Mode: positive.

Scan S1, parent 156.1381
(156.1382 0.671) <precursor>, (114.9522 0.057), (98.0968 0.370) <C6H12N+ (C3H6O lost)>, (97.0763 0.067), (96.0812 0.114) <C6H10N+ (C3H8O lost)>, (92.0210 0.042), (74.0605 0.055) <C3H8NO+ (C6H10 lost)>, (70.0659 0.058) <C4H8N+ (C5H10O lost)>, (58.0659 1.000) <C3H8N+ (C6H10O lost)>
ID: Tentatively Triacetonamine, CC1(C)CC(=O)CC(C)(C)N1 (C9H17NO, [M+H]+). Elutes at 19.3 min.
Ranked candidates for C9H17NO [M+H]+: Triacetonamine, CC1(C)CC(=O)CC(C)(C)N1: 0.65; other: 0.35

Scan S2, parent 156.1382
(156.1381 0.658) <precursor>, (114.9525 0.086), (98.0969 0.531) <C6H12N+ (C3H6O lost)>, (97.0763 0.086), (96.0813 0.113) <C6H10N+ (C3H8O lost)>, (83.0861 0.055) <C6H11+ (C3H7NO lost)>, (81.0703 0.082) <C6H9+ (C3H9NO lost)>, (74.0606 0.067) <C3H8NO+ (C6H10 lost)>, (58.0659 1.000) <C3H8N+ (C6H10O lost)>
ID: Tentatively Triacetonamine, CC1(C)CC(=O)CC(C)(C)N1 (C9H17NO, [M+H]+). Elutes at 19.1 min.
Ranked candidates for C9H17NO [M+H]+: Triacetonamine, CC1(C)CC(=O)CC(C)(C)N1: 0.65; other: 0.35

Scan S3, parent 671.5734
(671.5729 1.000) <precursor>, (635.8793 0.026), (628.6869 0.028), (563.6959 0.032), (465.3366 0.028), (386.3148 0.031), (303.2294 0.157) <C18H32NaO2+>, (197.1807 0.030), (95.0857 0.035) <C7H11+>, (92.0231 0.055), (89.0600 0.048), (85.1017 0.031) <C6H13+>, (73.0290 0.175) <C3H5O2+>, (71.0862 0.024) <C5H11+>, (66.9100 0.021), (56.0780 0.023)
ID: A weak lead: CE 18:2, C45H76O2, [M+Na]+. Elutes at 19.2 min.

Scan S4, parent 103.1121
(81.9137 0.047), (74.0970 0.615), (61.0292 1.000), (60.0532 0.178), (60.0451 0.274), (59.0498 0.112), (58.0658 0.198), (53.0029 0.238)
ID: By mass alone: 74.0970 C4H12N+, 59.0498 C3H7O+, 58.0658 C3H8N+. Elutes at 19.3 min.

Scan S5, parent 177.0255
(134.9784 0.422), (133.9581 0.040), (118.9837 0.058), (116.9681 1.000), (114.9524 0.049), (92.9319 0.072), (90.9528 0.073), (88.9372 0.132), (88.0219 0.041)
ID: Reads as inorganic or metal-containing ion. Elutes at 19.3 min.

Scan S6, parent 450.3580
(167.0332 0.052), (150.0265 0.121), (149.0232 0.340) <C8H5O3+>, (86.1050 0.061), (85.1018 0.169) <C6H13+>, (72.0896 0.058), (71.0862 0.195) <C5H11+>, (60.0815 1.000), (59.0611 0.762), (57.0707 0.113) <C4H9+>
ID: Ion formula probably C27H48NO4+. Another ion of the same compound would help confirm this. Elutes at 19.2 min.

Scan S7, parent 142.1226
(142.1225 1.000) <precursor>, (100.1122 0.035) <C6H14N+ (C2H2O lost)>, (98.0968 0.036) <C6H12N+ (C2H4O lost)>, (84.0813 0.807) <C5H10N+ (C3H6O lost)>, (83.0861 0.076) <C6H11+ (C2H5NO lost)>, (83.0498 0.068) <C5H7O+ (C3H9N lost)>, (72.0449 0.074) <C3H6NO+ (C5H10 lost)>, (71.0609 0.071), (60.0453 0.072) <C2H6NO+ (C6H10 lost)>, (58.0659 0.582) <C3H8N+ (C5H8O lost)>, (57.0705 0.050) <C4H9+ (C4H7NO lost)>
ID: Likely formula C8H15NO ([M+H]+, ion C8H16NO+). Elutes at 19.2 min.

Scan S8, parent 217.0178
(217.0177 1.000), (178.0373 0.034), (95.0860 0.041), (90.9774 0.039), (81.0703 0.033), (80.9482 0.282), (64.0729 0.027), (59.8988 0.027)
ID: Reads as inorganic or metal-containing ion. A better scan would help confirm this. Elutes at 19.1 min.

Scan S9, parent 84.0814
(84.0813 0.117) <precursor>, (56.0582 0.075), (55.0551 1.000) <C4H7+ (CH3N lost)>, (53.0032 0.216)
ID: Ion formula probably C5H10N+. Elutes at 19.3 min.

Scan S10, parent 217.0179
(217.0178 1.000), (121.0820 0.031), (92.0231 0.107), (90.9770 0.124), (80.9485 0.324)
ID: Reads as inorganic or metal-containing ion. A better scan would help confirm this. Elutes at 19.3 min.

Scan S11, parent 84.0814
(84.0813 0.165) <precursor>, (56.0581 0.041), (55.0551 1.000) <C4H7+ (CH3N lost)>, (53.0029 0.149)
ID: Ion formula probably C5H10N+. Elutes at 19.1 min.

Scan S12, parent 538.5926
(538.5927 1.000) <precursor>, (300.3251 0.261), (284.3304 0.312), (282.3151 0.101), (216.2322 0.110) <C13H30NO+>, (95.0860 0.027) <C7H11+>, (92.0218 0.135), (85.1018 0.347) <C6H13+>, (73.0289 0.032), (71.0862 0.657) <C5H11+>, (69.0706 0.032) <C5H9+>, (57.0707 0.517) <C4H9+>
ID: Likely formula C36H76NO ([M]+, ion C36H76NO+). Elutes at 19.1 min.
Ranked candidates for C36H76NO [M]+: CCCCCCCCCCCCCCCCC[N+](C)(C)CC(O)CCCCCCCCCCCCCCC (in silico): 0.13; other: 0.87

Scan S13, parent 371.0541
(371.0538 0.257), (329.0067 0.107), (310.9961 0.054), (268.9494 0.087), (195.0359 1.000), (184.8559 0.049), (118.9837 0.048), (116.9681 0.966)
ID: Reads as metal adduct ion. Elutes at 19.3 min.

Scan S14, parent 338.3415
(338.3412 1.000) <precursor>, (321.3152 0.188) <C22H41O+ (NH3 lost)>, (303.3043 0.092), (163.1477 0.055) <C12H19+>, (149.1326 0.087) <C11H17+>, (135.1166 0.125) <C10H15+>, (128.1071 0.057) <C7H14NO+>, (125.0962 0.048) <C8H13O+>, (123.1169 0.067) <C9H15+>, (121.1014 0.114) <C9H13+>, (114.0916 0.080) <C6H12NO+>, (111.1170 0.112) <C8H15+>, (111.0809 0.073) <C7H11O+>, (109.1014 0.089) <C8H13+>, (107.0858 0.074) <C8H11+>, (100.0761 0.109) <C5H10NO+>, (97.1016 0.252) <C7H13+>, (97.0652 0.070) <C6H9O+>, (95.0859 0.160) <C7H11+>, (93.0704 0.082) <C7H9+>, (85.1016 0.063) <C6H13+>, (83.0861 0.340) <C6H11+>, (81.0705 0.182) <C6H9+>, (71.0862 0.142) <C5H11+>, (69.0706 0.369) <C5H9+>, (67.0549 0.076) <C5H7+>, (57.0707 0.158) <C4H9+>, (55.0551 0.112) <C4H7+>
ID: Likely formula C22H43NO ([M+H]+, ion C22H44NO+). Likely class: Fatty Acyls. Elutes at 19.3 min.

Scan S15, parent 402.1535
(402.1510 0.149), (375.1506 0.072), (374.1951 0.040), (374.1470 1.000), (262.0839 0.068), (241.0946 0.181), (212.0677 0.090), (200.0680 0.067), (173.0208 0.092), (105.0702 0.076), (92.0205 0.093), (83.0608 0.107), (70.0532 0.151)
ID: By mass alone: 105.0702 C8H9+, 83.0608 C4H7N2+. Elutes at 19.2 min.

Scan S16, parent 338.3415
(338.3412 1.000) <precursor>, (321.3148 0.259), (303.3038 0.139), (149.1322 0.100) <C11H17+>, (135.1168 0.136) <C10H15+>, (128.1069 0.071) <C7H14NO+>, (125.0962 0.066) <C8H13O+>, (123.1169 0.094) <C9H15+>, (121.1013 0.129) <C9H13+>, (114.0915 0.117) <C6H12NO+>, (111.1171 0.115) <C8H15+>, (111.0805 0.080) <C7H11O+>, (109.1014 0.114) <C8H13+>, (107.0857 0.078) <C8H11+>, (100.0761 0.094) <C5H10NO+>, (97.1016 0.316) <C7H13+>, (97.0651 0.092) <C6H9O+>, (95.0859 0.209) <C7H11+>, (93.0702 0.086) <C7H9+>, (86.0606 0.066) <C4H8NO+>, (85.1017 0.090) <C6H13+>, (83.0861 0.383) <C6H11+>, (81.0704 0.152) <C6H9+>, (71.0862 0.176) <C5H11+>, (69.0705 0.363) <C5H9+>, (67.0549 0.098) <C5H7+>, (57.0707 0.174) <C4H9+>, (55.0550 0.118) <C4H7+>
ID: Likely formula C22H43NO ([M+H]+, ion C22H44NO+). Likely class: Fatty Acyls. Elutes at 19.2 min.

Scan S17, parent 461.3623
(149.0232 0.906) <C8H5O3+>, (99.1173 0.086) <C7H15+>, (92.0229 0.121), (85.1017 1.000) <C6H13+>, (71.0862 0.792) <C5H11+>, (57.0707 0.688) <C4H9+>
ID: [M+H]+ of C29H48O4; a weak lead is CC(C)CCCCCCCCOC(=O)c1ccccc1C(=O)OCCCCCCCC(C)C or something close to it. Likely class: Benzene and substituted derivatives. Elutes at 19.2 min.
Ranked candidates for C29H48O4 [M+H]+: CC(C)CCCCCCCCOC(=O)c1ccccc1C(=O)OCCCCCCCC(C)C: 0.16; 1-O-decyl 2-O-undecyl benzene-1,2-dicarboxylate, CCCCCCCCCCCOC(=O)c1ccccc1C(=O)OCCCCCCCCCC: 0.08; CC(C)CCCCCCCCCCOC(=O)c1ccccc1C(=O)OCCCCCC(C)C: 0.05; 1-O-decyl 2-O-(9-methyldecyl) benzene-1,2-dicarboxylate, CCCCCCCCCCOC(=O)c1ccccc1C(=O)OCCCCCCCCC(C)C: 0.04; 2-O-(8-methylnonyl) 1-O-undecyl benzene-1,2-dicarboxylate, CCCCCCCCCCCOC(=O)c1ccccc1C(=O)OCCCCCCCC(C)C: 0.03; other: 0.64

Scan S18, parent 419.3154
(149.0232 1.000) <C8H5O3+>, (127.1483 0.072) <C9H19+>, (85.1017 0.528) <C6H13+>, (71.0862 0.887) <C5H11+>, (57.0707 0.321) <C4H9+>
ID: Likely formula C26H42O4 ([M+H]+, ion C26H43O4+). Likely class: Benzene and substituted derivatives. Elutes at 19.2 min.
Ranked candidates for C26H42O4 [M+H]+: Diisononyl phthalate, CC(C)CCCCCCOC(=O)c1ccccc1C(=O)OCCCCCCC(C)C: 0.30; Bis(3,5,5-trimethylhexyl) phthalate, CC(CCOC(=O)c1ccccc1C(=O)OCCC(C)CC(C)(C)C)CC(C)(C)C: 0.05; bis(2,4-dimethylheptyl) benzene-1,2-dicarboxylate, CCCC(C)CC(C)COC(=O)c1ccccc1C(=O)OCC(C)CC(C)CCC: 0.03; other: 0.62

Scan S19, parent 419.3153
(149.0231 1.000) <C8H5O3+>, (92.0241 0.098), (85.1017 0.467) <C6H13+>, (71.0862 0.783) <C5H11+>, (57.0707 0.311) <C4H9+>
ID: Likely formula C26H42O4 ([M+H]+, ion C26H43O4+). Likely class: Benzene and substituted derivatives. Elutes at 19.3 min.
Ranked candidates for C26H42O4 [M+H]+: Diisononyl phthalate, CC(C)CCCCCCOC(=O)c1ccccc1C(=O)OCCCCCCC(C)C: 0.30; Bis(3,5,5-trimethylhexyl) phthalate, CC(CCOC(=O)c1ccccc1C(=O)OCCC(C)CC(C)(C)C)CC(C)(C)C: 0.05; bis(2,4-dimethylheptyl) benzene-1,2-dicarboxylate, CCCC(C)CC(C)COC(=O)c1ccccc1C(=O)OCC(C)CC(C)CCC: 0.03; other: 0.62

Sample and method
Species: Homo sapiens
Instrument: Q-Exactive MS
Study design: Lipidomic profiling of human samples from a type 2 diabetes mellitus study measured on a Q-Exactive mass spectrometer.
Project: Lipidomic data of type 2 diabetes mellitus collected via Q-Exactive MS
